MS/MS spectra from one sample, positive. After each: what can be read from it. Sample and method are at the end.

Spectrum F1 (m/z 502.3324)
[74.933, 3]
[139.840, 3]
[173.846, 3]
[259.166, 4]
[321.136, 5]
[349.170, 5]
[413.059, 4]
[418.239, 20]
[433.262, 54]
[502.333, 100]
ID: Tentative formulas, best first: C33H44NO3+ (64% of fragment height). RT = 14.6 min

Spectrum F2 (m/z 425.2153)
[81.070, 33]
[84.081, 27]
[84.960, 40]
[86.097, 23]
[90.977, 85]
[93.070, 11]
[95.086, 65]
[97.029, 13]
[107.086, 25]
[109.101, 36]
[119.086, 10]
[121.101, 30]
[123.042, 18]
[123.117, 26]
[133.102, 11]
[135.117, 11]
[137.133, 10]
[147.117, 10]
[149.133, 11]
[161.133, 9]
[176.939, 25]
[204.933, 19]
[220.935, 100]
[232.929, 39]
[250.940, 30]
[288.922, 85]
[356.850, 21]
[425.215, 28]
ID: Small ions: 161.133 C12H17+, 149.133 C11H17+, 147.117 C11H15+, 137.133 C10H17+, 135.117 C10H15+, 133.102 C10H13+, 123.117 C9H15+, 121.101 C9H13+, 119.086 C9H11+, 109.101 C8H13+, 107.086 C8H11+, 97.029 C5H5O2+, 95.086 C7H11+, 93.070 C7H9+, 86.097 C5H12N+, 84.081 C5H10N+, 81.070 C6H9+. Commonly read as 86.097 (leucine or isoleucine immonium), 84.081 (lysine or pipecolate immonium), though other structures fit. RT = 15.5 min

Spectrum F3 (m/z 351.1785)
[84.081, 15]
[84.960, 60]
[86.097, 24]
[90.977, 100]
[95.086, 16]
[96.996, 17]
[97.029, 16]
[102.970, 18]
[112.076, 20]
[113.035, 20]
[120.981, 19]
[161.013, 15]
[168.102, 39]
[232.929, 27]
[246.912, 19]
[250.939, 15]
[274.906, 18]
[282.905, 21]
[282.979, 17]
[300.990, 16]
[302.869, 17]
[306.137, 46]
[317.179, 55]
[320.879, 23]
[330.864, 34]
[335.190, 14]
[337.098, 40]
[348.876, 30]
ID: Small ions: 113.035 C4H5N2O2+, 97.029 C5H5O2+, 95.086 C7H11+, 86.097 C5H12N+, 84.081 C5H10N+. Commonly read as 86.097 (leucine or isoleucine immonium), 84.081 (lysine or pipecolate immonium), though other structures fit. RT = 15.5 min

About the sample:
Species named by the depositors: Solanum lycopersicum
MS platform: Q Exactive
Method: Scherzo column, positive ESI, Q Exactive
Extract: methanol-water (1:1)
Material: soil
Dataset: Tomato Endophyte Positive Mode
